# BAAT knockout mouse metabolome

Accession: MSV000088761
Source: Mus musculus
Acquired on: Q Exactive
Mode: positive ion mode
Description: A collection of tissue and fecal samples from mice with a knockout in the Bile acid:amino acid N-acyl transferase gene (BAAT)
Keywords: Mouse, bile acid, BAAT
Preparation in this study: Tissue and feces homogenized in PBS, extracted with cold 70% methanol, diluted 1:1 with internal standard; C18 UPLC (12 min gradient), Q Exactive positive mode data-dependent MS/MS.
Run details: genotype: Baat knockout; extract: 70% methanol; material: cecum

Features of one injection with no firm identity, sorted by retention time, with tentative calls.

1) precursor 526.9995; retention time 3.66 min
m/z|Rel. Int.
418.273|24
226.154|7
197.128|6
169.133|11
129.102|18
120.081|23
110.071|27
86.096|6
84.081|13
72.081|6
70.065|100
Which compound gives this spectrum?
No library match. No formula scored well. Small ions: 129.102 C6H13N2O+, 120.081 C8H10N+, 110.071 C5H8N3+, 86.096 C5H12N+, 84.081 C5H10N+, 72.081 C4H10N+, 70.065 C4H8N+.

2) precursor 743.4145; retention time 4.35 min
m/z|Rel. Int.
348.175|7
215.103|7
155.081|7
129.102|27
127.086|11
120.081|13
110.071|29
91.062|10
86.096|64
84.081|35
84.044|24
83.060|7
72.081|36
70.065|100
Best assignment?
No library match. No formula scored well. Small ions: 155.081 C7H11N2O2+, 129.102 C6H13N2O+, 127.086 C6H11N2O+, 120.081 C8H10N+, 110.071 C5H8N3+, 86.096 C5H12N+, 84.081 C5H10N+, 84.044 C4H6NO+, 83.060 C4H7N2+, 72.081 C4H10N+, 70.065 C4H8N+.

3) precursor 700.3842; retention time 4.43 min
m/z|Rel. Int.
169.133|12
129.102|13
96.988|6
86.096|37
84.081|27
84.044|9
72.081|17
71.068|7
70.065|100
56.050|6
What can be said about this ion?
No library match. No formula scored well. Small ions: 169.133 C9H17N2O+, 129.102 C6H13N2O+, 86.096 C5H12N+, 84.081 C5H10N+, 84.044 C4H6NO+, 72.081 C4H10N+, 70.065 C4H8N+, 56.050 C3H6N+.

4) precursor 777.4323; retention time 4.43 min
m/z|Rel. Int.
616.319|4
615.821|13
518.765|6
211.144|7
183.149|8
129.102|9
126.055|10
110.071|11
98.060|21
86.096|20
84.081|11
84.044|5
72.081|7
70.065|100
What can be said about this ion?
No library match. No formula scored well. Small ions: 129.102 C6H13N2O+, 126.055 C6H8NO2+, 110.071 C5H8N3+, 98.060 C5H8NO+, 86.096 C5H12N+, 84.081 C5H10N+, 84.044 C4H6NO+, 72.081 C4H10N+, 70.065 C4H8N+.

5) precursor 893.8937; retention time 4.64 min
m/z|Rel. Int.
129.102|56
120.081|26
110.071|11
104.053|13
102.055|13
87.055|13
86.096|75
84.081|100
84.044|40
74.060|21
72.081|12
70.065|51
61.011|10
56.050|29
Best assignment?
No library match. No formula scored well. Small ions: 129.102 C6H13N2O+, 120.081 C8H10N+, 110.071 C5H8N3+, 102.055 C4H8NO2+, 87.055 C3H7N2O+, 86.096 C5H12N+, 84.081 C5H10N+, 84.044 C4H6NO+, 74.060 C3H8NO+, 72.081 C4H10N+, 70.065 C4H8N+, 56.050 C3H6N+.

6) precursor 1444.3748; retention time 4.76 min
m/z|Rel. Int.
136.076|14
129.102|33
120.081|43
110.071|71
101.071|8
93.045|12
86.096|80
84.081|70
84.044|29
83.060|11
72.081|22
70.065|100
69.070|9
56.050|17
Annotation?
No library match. No formula scored well. Small ions: 136.076 C8H10NO+, 129.102 C6H13N2O+, 120.081 C8H10N+, 110.071 C5H8N3+, 101.071 C4H9N2O+, 93.045 C5H5N2+, 86.096 C5H12N+, 84.081 C5H10N+, 84.044 C4H6NO+, 83.060 C4H7N2+, 72.081 C4H10N+, 70.065 C4H8N+, 69.070 C5H9+, 56.050 C3H6N+.

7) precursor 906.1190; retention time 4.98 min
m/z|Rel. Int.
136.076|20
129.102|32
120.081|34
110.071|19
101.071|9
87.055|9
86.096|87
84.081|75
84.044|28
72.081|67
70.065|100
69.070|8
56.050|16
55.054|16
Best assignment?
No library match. No formula scored well. Small ions: 136.076 C8H10NO+, 129.102 C6H13N2O+, 120.081 C8H10N+, 110.071 C5H8N3+, 101.071 C4H9N2O+, 87.055 C3H7N2O+, 86.096 C5H12N+, 84.081 C5H10N+, 84.044 C4H6NO+, 72.081 C4H10N+, 70.065 C4H8N+, 69.070 C5H9+, 56.050 C3H6N+, 55.054 C4H7+.

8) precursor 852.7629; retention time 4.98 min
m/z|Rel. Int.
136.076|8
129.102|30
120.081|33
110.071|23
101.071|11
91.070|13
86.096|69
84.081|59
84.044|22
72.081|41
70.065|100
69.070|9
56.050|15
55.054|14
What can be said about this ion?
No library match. No formula scored well. Small ions: 136.076 C8H10NO+, 129.102 C6H13N2O+, 120.081 C8H10N+, 110.071 C5H8N3+, 101.071 C4H9N2O+, 86.096 C5H12N+, 84.081 C5H10N+, 84.044 C4H6NO+, 72.081 C4H10N+, 70.065 C4H8N+, 69.070 C5H9+, 56.050 C3H6N+, 55.054 C4H7+.

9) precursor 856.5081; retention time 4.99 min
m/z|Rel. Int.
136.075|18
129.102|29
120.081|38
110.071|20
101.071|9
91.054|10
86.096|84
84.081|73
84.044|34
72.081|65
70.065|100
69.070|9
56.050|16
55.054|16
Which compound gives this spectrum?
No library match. No formula scored well. Small ions: 136.075 C8H10NO+, 129.102 C6H13N2O+, 120.081 C8H10N+, 110.071 C5H8N3+, 101.071 C4H9N2O+, 91.054 C7H7+, 86.096 C5H12N+, 84.081 C5H10N+, 84.044 C4H6NO+, 72.081 C4H10N+, 70.065 C4H8N+, 69.070 C5H9+, 56.050 C3H6N+, 55.054 C4H7+.

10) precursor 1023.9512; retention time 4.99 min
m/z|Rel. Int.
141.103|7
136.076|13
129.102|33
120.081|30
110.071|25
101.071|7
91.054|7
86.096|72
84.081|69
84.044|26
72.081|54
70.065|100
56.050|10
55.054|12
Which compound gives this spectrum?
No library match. No formula scored well. Small ions: 141.103 C7H13N2O+, 136.076 C8H10NO+, 129.102 C6H13N2O+, 120.081 C8H10N+, 110.071 C5H8N3+, 101.071 C4H9N2O+, 91.054 C7H7+, 86.096 C5H12N+, 84.081 C5H10N+, 84.044 C4H6NO+, 72.081 C4H10N+, 70.065 C4H8N+, 56.050 C3H6N+, 55.054 C4H7+.

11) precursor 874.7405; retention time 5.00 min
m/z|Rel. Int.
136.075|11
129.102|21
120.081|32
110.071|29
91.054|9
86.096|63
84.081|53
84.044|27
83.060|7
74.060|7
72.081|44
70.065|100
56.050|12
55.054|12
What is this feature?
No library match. No formula scored well. Small ions: 136.075 C8H10NO+, 129.102 C6H13N2O+, 120.081 C8H10N+, 110.071 C5H8N3+, 91.054 C7H7+, 86.096 C5H12N+, 84.081 C5H10N+, 84.044 C4H6NO+, 83.060 C4H7N2+, 74.060 C3H8NO+, 72.081 C4H10N+, 70.065 C4H8N+, 56.050 C3H6N+, 55.054 C4H7+.

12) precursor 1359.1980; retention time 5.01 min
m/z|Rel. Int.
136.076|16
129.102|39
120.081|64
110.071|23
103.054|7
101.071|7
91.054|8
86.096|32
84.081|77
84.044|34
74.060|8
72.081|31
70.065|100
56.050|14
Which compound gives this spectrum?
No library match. No formula scored well. Small ions: 136.076 C8H10NO+, 120.081 C8H10N+, 110.071 C5H8N3+, 103.054 C8H7+, 101.071 C4H9N2O+, 91.054 C7H7+, 86.096 C5H12N+, 84.081 C5H10N+, 84.044 C4H6NO+, 74.060 C3H8NO+, 72.081 C4H10N+, 70.065 C4H8N+, 56.050 C3H6N+.

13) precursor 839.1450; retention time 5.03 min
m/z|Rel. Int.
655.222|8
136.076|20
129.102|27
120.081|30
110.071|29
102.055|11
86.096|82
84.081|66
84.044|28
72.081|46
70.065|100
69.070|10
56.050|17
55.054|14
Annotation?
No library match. No formula scored well. Small ions: 136.076 C8H10NO+, 129.102 C6H13N2O+, 120.081 C8H10N+, 110.071 C5H8N3+, 102.055 C4H8NO2+, 86.096 C5H12N+, 84.081 C5H10N+, 84.044 C4H6NO+, 72.081 C4H10N+, 70.065 C4H8N+, 69.070 C5H9+, 56.050 C3H6N+, 55.054 C4H7+.

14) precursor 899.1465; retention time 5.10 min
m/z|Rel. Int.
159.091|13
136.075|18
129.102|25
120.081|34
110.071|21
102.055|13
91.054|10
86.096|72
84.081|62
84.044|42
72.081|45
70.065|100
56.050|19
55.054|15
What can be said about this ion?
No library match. No formula scored well. Small ions: 159.091 C10H11N2+, 129.102 C6H13N2O+, 120.081 C8H10N+, 110.071 C5H8N3+, 102.055 C4H8NO2+, 91.054 C7H7+, 86.096 C5H12N+, 84.081 C5H10N+, 84.044 C4H6NO+, 72.081 C4H10N+, 70.065 C4H8N+, 56.050 C3H6N+, 55.054 C4H7+.

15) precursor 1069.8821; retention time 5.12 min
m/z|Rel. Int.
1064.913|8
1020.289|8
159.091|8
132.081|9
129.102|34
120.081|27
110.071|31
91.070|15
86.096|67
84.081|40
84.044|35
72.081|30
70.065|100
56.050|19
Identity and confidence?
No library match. No formula scored well. Small ions: 159.091 C10H11N2+, 132.081 C9H10N+, 129.102 C6H13N2O+, 120.081 C8H10N+, 110.071 C5H8N3+, 86.096 C5H12N+, 84.081 C5H10N+, 84.044 C4H6NO+, 72.081 C4H10N+, 70.065 C4H8N+, 56.050 C3H6N+.

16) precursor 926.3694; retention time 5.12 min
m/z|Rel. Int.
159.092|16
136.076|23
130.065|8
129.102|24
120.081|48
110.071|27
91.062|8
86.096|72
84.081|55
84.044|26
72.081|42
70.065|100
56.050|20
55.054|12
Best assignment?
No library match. No formula scored well. Small ions: 159.092 C10H11N2+, 136.076 C8H10NO+, 130.065 C9H8N+, 129.102 C6H13N2O+, 120.081 C8H10N+, 110.071 C5H8N3+, 86.096 C5H12N+, 84.081 C5H10N+, 84.044 C4H6NO+, 72.081 C4H10N+, 70.065 C4H8N+, 56.050 C3H6N+, 55.054 C4H7+.

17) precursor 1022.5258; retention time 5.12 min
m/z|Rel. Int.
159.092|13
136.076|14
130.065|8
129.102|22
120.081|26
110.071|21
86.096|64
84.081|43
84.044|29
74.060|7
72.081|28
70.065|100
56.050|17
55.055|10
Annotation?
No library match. No formula scored well. Small ions: 159.092 C10H11N2+, 136.076 C8H10NO+, 130.065 C9H8N+, 129.102 C6H13N2O+, 120.081 C8H10N+, 110.071 C5H8N3+, 86.096 C5H12N+, 84.081 C5H10N+, 84.044 C4H6NO+, 74.060 C3H8NO+, 72.081 C4H10N+, 70.065 C4H8N+, 56.050 C3H6N+, 55.055 C4H7+.

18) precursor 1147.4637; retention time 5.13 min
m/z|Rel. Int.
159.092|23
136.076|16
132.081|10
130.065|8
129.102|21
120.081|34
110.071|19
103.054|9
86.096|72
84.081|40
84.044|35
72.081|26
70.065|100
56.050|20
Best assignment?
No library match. No formula scored well. Small ions: 159.092 C10H11N2+, 136.076 C8H10NO+, 132.081 C9H10N+, 130.065 C9H8N+, 129.102 C6H13N2O+, 120.081 C8H10N+, 110.071 C5H8N3+, 103.054 C8H7+, 86.096 C5H12N+, 84.081 C5H10N+, 84.044 C4H6NO+, 72.081 C4H10N+, 70.065 C4H8N+, 56.050 C3H6N+.

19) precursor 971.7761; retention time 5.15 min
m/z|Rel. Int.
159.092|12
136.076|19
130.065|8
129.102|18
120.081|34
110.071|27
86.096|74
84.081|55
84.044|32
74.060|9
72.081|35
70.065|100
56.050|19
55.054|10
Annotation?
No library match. No formula scored well. Small ions: 159.092 C10H11N2+, 136.076 C8H10NO+, 130.065 C9H8N+, 129.102 C6H13N2O+, 120.081 C8H10N+, 110.071 C5H8N3+, 86.096 C5H12N+, 84.081 C5H10N+, 84.044 C4H6NO+, 74.060 C3H8NO+, 72.081 C4H10N+, 70.065 C4H8N+, 56.050 C3H6N+, 55.054 C4H7+.

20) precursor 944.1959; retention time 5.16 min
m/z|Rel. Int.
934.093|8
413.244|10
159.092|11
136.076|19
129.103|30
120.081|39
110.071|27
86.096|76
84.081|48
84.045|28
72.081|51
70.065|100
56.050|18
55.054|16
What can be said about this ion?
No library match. No formula scored well. Small ions: 159.092 C10H11N2+, 136.076 C8H10NO+, 129.103 C6H13N2O+, 120.081 C8H10N+, 86.096 C5H12N+, 84.081 C5H10N+, 84.045 C4H6NO+, 72.081 C4H10N+, 70.065 C4H8N+, 56.050 C3H6N+, 55.054 C4H7+.

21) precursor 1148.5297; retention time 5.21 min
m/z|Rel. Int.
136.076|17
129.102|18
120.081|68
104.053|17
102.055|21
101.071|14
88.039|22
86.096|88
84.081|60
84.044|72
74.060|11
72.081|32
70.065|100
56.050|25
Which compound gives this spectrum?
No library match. No formula scored well. Small ions: 136.076 C8H10NO+, 129.102 C6H13N2O+, 120.081 C8H10N+, 102.055 C4H8NO2+, 101.071 C4H9N2O+, 88.039 C3H6NO2+, 86.096 C5H12N+, 84.081 C5H10N+, 84.044 C4H6NO+, 74.060 C3H8NO+, 72.081 C4H10N+, 70.065 C4H8N+, 56.050 C3H6N+.

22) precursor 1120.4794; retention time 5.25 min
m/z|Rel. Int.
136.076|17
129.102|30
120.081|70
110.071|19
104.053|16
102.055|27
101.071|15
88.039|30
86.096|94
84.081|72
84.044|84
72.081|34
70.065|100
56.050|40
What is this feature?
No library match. No formula scored well. Small ions: 136.076 C8H10NO+, 129.102 C6H13N2O+, 120.081 C8H10N+, 110.071 C5H8N3+, 102.055 C4H8NO2+, 101.071 C4H9N2O+, 88.039 C3H6NO2+, 86.096 C5H12N+, 84.081 C5H10N+, 84.044 C4H6NO+, 72.081 C4H10N+, 70.065 C4H8N+, 56.050 C3H6N+.

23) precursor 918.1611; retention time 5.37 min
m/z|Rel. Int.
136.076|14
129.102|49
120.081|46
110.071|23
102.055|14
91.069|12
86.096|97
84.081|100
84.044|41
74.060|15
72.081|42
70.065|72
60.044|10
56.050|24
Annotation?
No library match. No formula scored well. Small ions: 136.076 C8H10NO+, 129.102 C6H13N2O+, 120.081 C8H10N+, 110.071 C5H8N3+, 102.055 C4H8NO2+, 86.096 C5H12N+, 84.081 C5H10N+, 84.044 C4H6NO+, 74.060 C3H8NO+, 72.081 C4H10N+, 70.065 C4H8N+, 60.044 C2H6NO+, 56.050 C3H6N+.

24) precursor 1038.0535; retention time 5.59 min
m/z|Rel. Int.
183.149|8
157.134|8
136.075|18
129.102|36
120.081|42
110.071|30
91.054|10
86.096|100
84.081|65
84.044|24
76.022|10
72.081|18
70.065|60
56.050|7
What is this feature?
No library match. No formula scored well. Small ions: 157.134 C8H17N2O+, 136.075 C8H10NO+, 129.102 C6H13N2O+, 120.081 C8H10N+, 91.054 C7H7+, 86.096 C5H12N+, 84.081 C5H10N+, 84.044 C4H6NO+, 72.081 C4H10N+, 70.065 C4H8N+, 56.050 C3H6N+.

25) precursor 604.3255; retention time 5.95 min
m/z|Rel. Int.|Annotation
475.280|14|C26H39N2O6+
457.272|40|C23H41N2O5S+
372.256|28|C20H38NO3S+
279.231|17|C18H31O2+
179.048|100|
162.022|47|C5H8NO3S+
151.058|16|C9H11S+
144.011|15|C5H6NO2S+
116.016|25|C4H6NOS+
81.070|20|C6H9+
76.021|90|C2H6NS+
67.054|19|C5H7+
58.995|20|C2H3S+
57.070|23|C4H9+
What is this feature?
Ion C28H50N3O9S+, likely [M+H]+ of C28H49N3O9S; structure open.

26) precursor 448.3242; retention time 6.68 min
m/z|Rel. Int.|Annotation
448.322|10|precursor
430.312|38|C27H44NOS+ (loss of H2O)
339.269|8|C24H35O+
187.148|5|C14H19+
149.132|6|C11H17+
147.116|7|C11H15+
133.065|9|C9H9O+
109.101|7|C8H13+
107.085|9|C8H11+
105.070|8|C8H9+
92.053|25|C3H10NS+
81.070|7|C6H9+
75.026|100|C3H7S+
67.054|5|C5H7+
What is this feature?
Ion C27H46NO2S+, likely [M+H-H2O]+ of C27H47NO3S; structure open. A better scan would help confirm this.
Chance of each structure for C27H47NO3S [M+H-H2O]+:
- 15% CSCCNC(=O)CCC(C)C1CCC2C3C(O)CC4CC(O)CCC4(C)C3CCC12C
- 7% CSCCNC(=O)CCC(C)C1CCC2C3CC(O)C4CC(O)CCC4(C)C3CCC12C (in silico)
- 78% not listed

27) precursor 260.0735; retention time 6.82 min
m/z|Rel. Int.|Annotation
260.074|94|precursor
245.050|100|C13H11NO2S+•
230.027|9|C12H8NO2S+ (loss of C2H6)
228.048|23|C13H10NOS+ (loss of CH4O)
216.047|10|C12H10NOS+ (loss of C2H4O)
203.039|7|
194.059|4|C13H8NO+ (loss of CH6OS)
175.044|6|
62.060|11|C2H8NO+
59.069|17|
58.065|67|C3H8N+
Identity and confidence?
Ion formula probably C14H14NO2S+. A better scan would help confirm this.

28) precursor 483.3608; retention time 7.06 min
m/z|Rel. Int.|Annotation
448.324|43|C27H46NO2S+ (loss of H2O + NH3)
430.314|88|C27H44NOS+ (loss of 2 H2O + NH3)
379.421|8|
367.193|8|
241.279|7|
149.132|7|C11H17+
121.100|7|C9H13+
119.085|8|C9H11+
107.085|8|C8H11+
105.070|8|C8H9+
95.085|8|C7H11+
92.053|20|C3H10NS+
75.026|100|C3H7S+
67.054|7|C5H7+
Identity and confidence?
Tentatively CSCCNC(=O)CCC(C)C1CCC2C3C(O)CC4CC(O)CCC4(C)C3CCC12C or a related isomer (C27H47NO3S, [M+NH4]+). Class: Steroids and steroid derivatives.
Chance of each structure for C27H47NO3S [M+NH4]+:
- 18% CSCCNC(=O)CCC(C)C1CCC2C3C(O)CC4CC(O)CCC4(C)C3CCC12C
- 12% CSCCNC(=O)CCC(C)C1CCC2C3CCC4CC(O)CCC4(C)C3CC(O)C12C
- 70% not listed

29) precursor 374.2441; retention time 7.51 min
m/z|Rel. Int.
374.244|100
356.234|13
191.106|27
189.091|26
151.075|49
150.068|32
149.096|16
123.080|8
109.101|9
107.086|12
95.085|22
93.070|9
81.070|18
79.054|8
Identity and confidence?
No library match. Ranked ion formulas (unconfirmed): C21H32N3O3+ (97% of fragment height). If right, neutral C21H31N3O3, [M+H]+. Assuming C21H32N3O3+: fragments: 356.234 C21H30N3O2+, 191.106 C12H15O2+, 189.091 C12H13O2+, 151.075 C9H11O2+, 149.096 C10H13O+, 123.080 C8H11O+, 109.101 C8H13+, 107.086 C8H11+, 95.085 C7H11+, 93.070 C7H9+, 81.070 C6H9+, 79.054 C6H7+. Mass differences fit H2O to 356.234.
